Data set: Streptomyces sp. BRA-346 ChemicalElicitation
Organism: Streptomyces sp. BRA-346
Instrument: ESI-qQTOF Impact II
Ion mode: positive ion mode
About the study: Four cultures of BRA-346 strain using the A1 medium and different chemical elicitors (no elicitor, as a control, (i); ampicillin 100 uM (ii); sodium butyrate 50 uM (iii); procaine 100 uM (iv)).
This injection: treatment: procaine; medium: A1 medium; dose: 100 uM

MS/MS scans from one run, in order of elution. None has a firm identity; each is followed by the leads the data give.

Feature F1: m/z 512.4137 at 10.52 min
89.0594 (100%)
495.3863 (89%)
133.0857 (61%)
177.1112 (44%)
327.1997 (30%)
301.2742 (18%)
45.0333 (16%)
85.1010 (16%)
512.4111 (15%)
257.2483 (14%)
Tentatively Dodecylheptaglycol, CCCCCCCCCCCCOCCOCCOCCOCCOCCOCCOCCO or a related isomer (C26H54O8, [M+NH4]+).
Chance of each structure for C26H54O8 [M+NH4]+: 0.62 Dodecylheptaglycol, CCCCCCCCCCCCOCCOCCOCCOCCOCCOCCOCCO; 0.38 not listed
Peak formulas, by exact mass: 512.4111 = C26H58NO8+ precursor; 495.3863 = C26H55O8+; 327.1997 = C14H31O8+; 257.2483 = C16H33O2+; 177.1112 = C8H17O4+; 133.0857 = C6H13O3+; 89.0594 = C4H9O2+; 85.1010 = C6H13+; 45.0333 = C2H5O+

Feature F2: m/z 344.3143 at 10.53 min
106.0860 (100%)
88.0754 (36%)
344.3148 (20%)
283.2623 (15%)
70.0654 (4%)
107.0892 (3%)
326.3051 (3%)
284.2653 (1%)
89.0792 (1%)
Likely N,N-bis(2-hydroxyethyl)hexadecanamide, CCCCCCCCCCCCCCCC(=O)N(CCO)CCO or a close isomer (C20H41NO3, [M+H]+). Likely class: Fatty Acyls.
Chance of each structure for C20H41NO3 [M+H]+: 0.78 N,N-bis(2-hydroxyethyl)hexadecanamide, CCCCCCCCCCCCCCCC(=O)N(CCO)CCO; 0.22 not listed
Peak formulas, by exact mass: 344.3148 = C20H42NO3+ precursor; 283.2623 = C18H35O2+; 106.0860 = C4H12NO2+; 88.0754 = C4H10NO+

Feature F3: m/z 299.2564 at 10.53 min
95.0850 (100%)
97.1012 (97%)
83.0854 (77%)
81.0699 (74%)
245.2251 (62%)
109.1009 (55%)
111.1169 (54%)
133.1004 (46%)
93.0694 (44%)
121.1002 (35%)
Ion C18H35O3+, likely [M+H]+ of C18H34O3; structure open.
Chance of each structure for C18H34O3 [M+H]+: 0.30 FA 18:1+1O, CCCCCCCCC1OC1CCCCCCCC(=O)O; 0.05 10-Oxooctadecanoic acid, CCCCCCCCC(=O)CCCCCCCCC(=O)O; 0.04 12-Oxooctadecanoic acid, CCCCCCC(=O)CCCCCCCCCCC(=O)O; 0.61 not listed
Peak formulas, by exact mass: 245.2251 = C18H29+; 133.1004 = C10H13+; 121.1002 = C9H13+; 111.1169 = C8H15+; 109.1009 = C8H13+; 97.1012 = C7H13+; 95.0850 = C7H11+; 93.0694 = C7H9+; 83.0854 = C6H11+; 81.0699 = C6H9+

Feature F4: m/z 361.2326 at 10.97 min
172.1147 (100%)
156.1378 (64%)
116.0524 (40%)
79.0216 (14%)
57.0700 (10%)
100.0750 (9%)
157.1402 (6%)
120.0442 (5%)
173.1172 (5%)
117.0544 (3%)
Tentative composition C18H37N2OS2+.
Chance of each structure for C18H36N2OS2 [M+H]+: 0.14 CCCCN(CCCC)C(=S)OC(=S)N(CCCC)CCCC (in silico); 0.86 not listed
Peak formulas, by exact mass: 172.1147 = C9H18NS+; 156.1378 = C9H18NO+; 120.0442 = C7H6NO+; 116.0524 = C5H10NS+; 100.0750 = C5H10NO+; 79.0216 = C2H7OS+; 57.0700 = C4H9+

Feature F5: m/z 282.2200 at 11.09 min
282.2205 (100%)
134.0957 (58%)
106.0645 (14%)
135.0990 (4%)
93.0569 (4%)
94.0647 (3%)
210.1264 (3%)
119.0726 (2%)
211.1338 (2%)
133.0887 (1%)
[M+H]+ of C20H27N; best candidate, uncertain: N-phenyl-4-(2,4,4-trimethylpentan-2-yl)aniline, CC(C)(C)CC(C)(C)c1ccc(Nc2ccccc2)cc1.
Chance of each structure for C20H27N [M+H]+: 0.56 N-phenyl-4-(2,4,4-trimethylpentan-2-yl)aniline, CC(C)(C)CC(C)(C)c1ccc(Nc2ccccc2)cc1; 0.10 DBDPA, CC(C)(C)c1ccc(Nc2ccc(C(C)(C)C)cc2)cc1; 0.06 4-(2-methylheptan-2-yl)-N-phenylaniline, CCCCCC(C)(C)c1ccc(Nc2ccccc2)cc1; 0.28 not listed
Peak formulas, by exact mass: 282.2205 = C20H28N+ precursor; 210.1264 = C15H16N+; 134.0957 = C9H12N+; 106.0645 = C7H8N+; 94.0647 = C6H8N+

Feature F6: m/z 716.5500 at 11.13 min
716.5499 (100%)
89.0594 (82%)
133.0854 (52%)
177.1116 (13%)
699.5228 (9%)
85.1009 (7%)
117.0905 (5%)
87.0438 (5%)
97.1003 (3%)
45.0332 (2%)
Ion C36H78NO12+, likely [M+NH4]+ of C36H74O12; structure open.
Chance of each structure for C36H74O12 [M+NH4]+: 0.46 CCCCCCCCCCCCCCOCCOCCOCCOCCOCCOCCOCCOCCOCCOCCOCCO; 0.54 not listed
Peak formulas, by exact mass: 716.5499 = C36H78NO12+ precursor; 699.5228 = C36H75O12+; 177.1116 = C8H17O4+; 133.0854 = C6H13O3+; 117.0905 = C6H13O2+; 89.0594 = C4H9O2+; 87.0438 = C4H7O2+; 85.1009 = C6H13+

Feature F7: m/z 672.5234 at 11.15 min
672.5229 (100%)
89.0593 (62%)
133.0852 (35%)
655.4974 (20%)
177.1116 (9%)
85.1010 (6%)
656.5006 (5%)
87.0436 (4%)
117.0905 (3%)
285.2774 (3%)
Ion C34H74NO11+, likely [M+NH4]+ of C34H70O11; structure open.
Chance of each structure for C34H70O11 [M+NH4]+: 0.28 CCCCCCCCCCCCCCOCCOCCOCCOCCOCCOCCOCCOCCOCCOCCO; 0.05 CCCCCCCCCCCCC(C)OCCOCCOCCOCCOCCOCCOCCOCCOCCOCCO (in silico); 0.67 not listed
Peak formulas, by exact mass: 672.5229 = C34H74NO11+ precursor; 655.4974 = C34H71O11+; 285.2774 = C18H37O2+; 177.1116 = C8H17O4+; 133.0852 = C6H13O3+; 117.0905 = C6H13O2+; 89.0593 = C4H9O2+; 87.0436 = C4H7O2+; 85.1010 = C6H13+

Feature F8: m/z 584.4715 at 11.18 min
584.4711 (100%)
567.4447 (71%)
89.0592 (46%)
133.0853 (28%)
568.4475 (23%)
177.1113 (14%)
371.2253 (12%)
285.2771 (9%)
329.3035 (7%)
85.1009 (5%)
Tentatively CCCCCCCCCCCCCCOCCOCCOCCOCCOCCOCCOCCOCCO or a related isomer (C30H62O9, [M+NH4]+).
Chance of each structure for C30H62O9 [M+NH4]+: 0.51 CCCCCCCCCCCCCCOCCOCCOCCOCCOCCOCCOCCOCCO; 0.49 not listed
Peak formulas, by exact mass: 584.4711 = C30H66NO9+ precursor; 567.4447 = C30H63O9+; 371.2253 = C16H35O9+; 285.2771 = C18H37O2+; 177.1113 = C8H17O4+; 133.0853 = C6H13O3+; 89.0592 = C4H9O2+; 85.1009 = C6H13+

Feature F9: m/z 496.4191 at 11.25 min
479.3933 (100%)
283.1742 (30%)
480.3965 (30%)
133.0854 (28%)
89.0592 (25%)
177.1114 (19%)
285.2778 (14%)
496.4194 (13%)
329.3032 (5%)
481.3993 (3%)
Tentatively 3,6,9,12,15,18-Hexaoxadotriacontan-1-ol, CCCCCCCCCCCCCCOCCOCCOCCOCCOCCOCCO or a related isomer (C26H54O7, [M+NH4]+).
Chance of each structure for C26H54O7 [M+NH4]+: 0.67 3,6,9,12,15,18-Hexaoxadotriacontan-1-ol, CCCCCCCCCCCCCCOCCOCCOCCOCCOCCOCCO; 0.33 not listed
Peak formulas, by exact mass: 496.4194 = C26H58NO7+ precursor; 479.3933 = C26H55O7+; 283.1742 = C12H27O7+

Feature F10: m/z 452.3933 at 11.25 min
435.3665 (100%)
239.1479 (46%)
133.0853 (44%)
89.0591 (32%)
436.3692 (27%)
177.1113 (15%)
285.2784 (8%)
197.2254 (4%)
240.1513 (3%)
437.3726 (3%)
Tentatively CCCCCCCCCCCCCCOCCOCCOCCOCCOCCO or a related isomer (C24H50O6, [M+NH4]+).
Chance of each structure for C24H50O6 [M+NH4]+: 0.66 CCCCCCCCCCCCCCOCCOCCOCCOCCOCCO; 0.34 not listed
Peak formulas, by exact mass: 435.3665 = C24H51O6+; 239.1479 = C10H23O6+

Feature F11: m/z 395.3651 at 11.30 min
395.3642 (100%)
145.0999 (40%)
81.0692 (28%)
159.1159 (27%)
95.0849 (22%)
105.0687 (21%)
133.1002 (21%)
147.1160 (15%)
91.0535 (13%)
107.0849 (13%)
Ion C29H47+, likely [M+H-2H2O]+ of C29H50O2; structure open. Likely class: Steroids and steroid derivatives.
Peak formulas, by exact mass: 395.3642 = C29H47+ precursor; 159.1159 = C12H15+; 147.1160 = C11H15+; 145.0999 = C11H13+; 133.1002 = C10H13+; 107.0849 = C8H11+; 105.0687 = C8H9+; 95.0849 = C7H11+; 91.0535 = C7H7+; 81.0692 = C6H9+

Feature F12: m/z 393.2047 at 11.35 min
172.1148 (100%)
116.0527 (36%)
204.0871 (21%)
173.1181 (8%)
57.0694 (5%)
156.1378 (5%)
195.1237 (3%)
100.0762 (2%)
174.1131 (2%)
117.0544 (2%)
Ion C18H37N2OS3+, likely [M+H]+ of C18H36N2OS3; structure open.
Chance of each structure for C18H36N2OS3 [M+H]+: 0.10 CCCCN(CCCC)C(=O)SSC(=S)N(CCCC)CCCC (in silico); 0.05 CCCCN(CCCC)C(=S)S(=O)C(=S)N(CCCC)CCCC (in silico); 0.85 not listed
Peak formulas, by exact mass: 204.0871 = C9H18NS2+; 172.1148 = C9H18NS+; 156.1378 = C9H18NO+; 116.0527 = C5H10NS+; 57.0694 = C4H9+

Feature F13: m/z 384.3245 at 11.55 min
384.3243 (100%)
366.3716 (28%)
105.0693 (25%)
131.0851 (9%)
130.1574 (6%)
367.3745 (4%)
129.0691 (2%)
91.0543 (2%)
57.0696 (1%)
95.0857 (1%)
Tentative composition C26H42NO+.
Peak formulas, by exact mass: 384.3243 = C26H42NO+ precursor; 131.0851 = C10H11+; 130.1574 = C8H20N+; 129.0691 = C10H9+; 105.0693 = C8H9+; 95.0857 = C7H11+; 91.0543 = C7H7+; 57.0696 = C4H9+

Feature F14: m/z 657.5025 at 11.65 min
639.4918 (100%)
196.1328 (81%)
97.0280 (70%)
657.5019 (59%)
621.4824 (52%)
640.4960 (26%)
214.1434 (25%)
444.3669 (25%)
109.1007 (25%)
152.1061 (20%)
Precursor loses H2O to 639.4918, 2 H2O to 621.4824. Ranked ion formulas (unconfirmed): C36H69N2O8+ (100% of fragment height). Top candidate: [M+H]+ of C36H68N2O8. Assuming C36H69N2O8+: main product ions: 639.4918 C36H67N2O7+, 621.4824 C36H65N2O6+, 444.3669 C25H50NO5+, 214.1434 C11H20NO3+, 196.1328 C11H18NO2+, 152.1061 C9H14NO+, 109.1007 C8H13+, 97.0280 C5H5O2+. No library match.

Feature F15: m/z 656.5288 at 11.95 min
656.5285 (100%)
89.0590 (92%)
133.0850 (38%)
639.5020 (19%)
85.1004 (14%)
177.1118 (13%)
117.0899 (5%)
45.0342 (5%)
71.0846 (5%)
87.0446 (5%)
Tentatively CCCCCCCCCCCCCCCCOCCOCCOCCOCCOCCOCCOCCOCCOCCO or a related isomer (C34H70O10, [M+NH4]+). Likely class: Organooxygen compounds.
Chance of each structure for C34H70O10 [M+NH4]+: 0.66 CCCCCCCCCCCCCCCCOCCOCCOCCOCCOCCOCCOCCOCCOCCO; 0.34 not listed
Peak formulas, by exact mass: 656.5285 = C34H74NO10+ precursor; 639.5020 = C34H71O10+; 117.0899 = C6H13O2+; 87.0446 = C4H7O2+; 85.1004 = C6H13+; 71.0846 = C5H11+; 45.0342 = C2H5O+
